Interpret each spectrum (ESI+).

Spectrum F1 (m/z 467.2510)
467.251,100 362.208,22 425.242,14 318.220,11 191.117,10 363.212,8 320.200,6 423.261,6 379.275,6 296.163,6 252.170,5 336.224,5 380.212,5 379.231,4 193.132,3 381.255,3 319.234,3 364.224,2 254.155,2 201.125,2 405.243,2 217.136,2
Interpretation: C22H35N4O7+; most likely C22H34N4O7 as [M+H]+. No structure assigned. Likely class: Carboxylic acids and derivatives. (p = 0.81). RT = 154 s.
Possible structures for C22H34N4O7 [M+H]+ (probability): CC(=O)NC(CCCCN=c1ccn(CCCCC(NC(C)=O)C(=O)O)c(C)c1O)C(=O)O (0.13) | not listed (0.87)
Peak formulas, by exact mass: 191.117 C11H15N2O+ | 193.132 C11H17N2O+ | 201.125 C12H15N3+• | 252.170 C13H22N3O2+ | 296.163 C19H22NO2+ | 318.220 C20H30O3+• | 319.234 C14H31N4O4+ | 320.200 C20H24N4+• | 362.208 C19H28N3O4+ | 364.224 C19H30N3O4+ | 379.231 C19H31N4O4+ (C3H4O3 lost) | 423.261 C21H35N4O5+ (CO2 lost) | 467.251 C22H35N4O7+ precursor

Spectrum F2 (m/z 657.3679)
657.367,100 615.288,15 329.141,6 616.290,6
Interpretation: Composition C28H58NaO15+; not identified further. This ion alone may not settle the call. RT = 209 s

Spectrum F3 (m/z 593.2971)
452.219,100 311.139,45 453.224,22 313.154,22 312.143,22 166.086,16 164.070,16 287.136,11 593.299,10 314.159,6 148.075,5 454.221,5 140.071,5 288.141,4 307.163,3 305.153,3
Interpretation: C32H41N4O7+; most likely C32H40N4O7 as [M+H]+. No structure assigned. Likely class: Tetrapyrroles and derivatives. (p = 0.87). RT = 217 s.
Peak formulas, by exact mass: 140.071 C7H10NO2+ | 148.075 C9H10NO+ | 164.070 C9H10NO2+ | 166.086 C9H12NO2+ | 311.139 C18H19N2O3+ | 313.154 C18H21N2O3+ | 593.299 C32H41N4O7+ precursor

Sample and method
Sample origin: Mus musculus
Instrument: maXis
Preparation in this study: Extraction with 50% MeOH containing sulfamethazine, resuspended in 50% MeOH; C18 reversed-phase UHPLC, Bruker maXis Impact, positive mode LC-MS/MS.
This injection: genotype: TH-Cre; latitude and longitude as deposited: 34.15 N, 118.14 W; material: fecal pellet; extract: 50% methanol; method: C18 UHPLC maXis positive; time: post-injection day 1; treatment: DREADD stimulation
Dataset: Caltech - Metabolomics Mouse Gut Samples
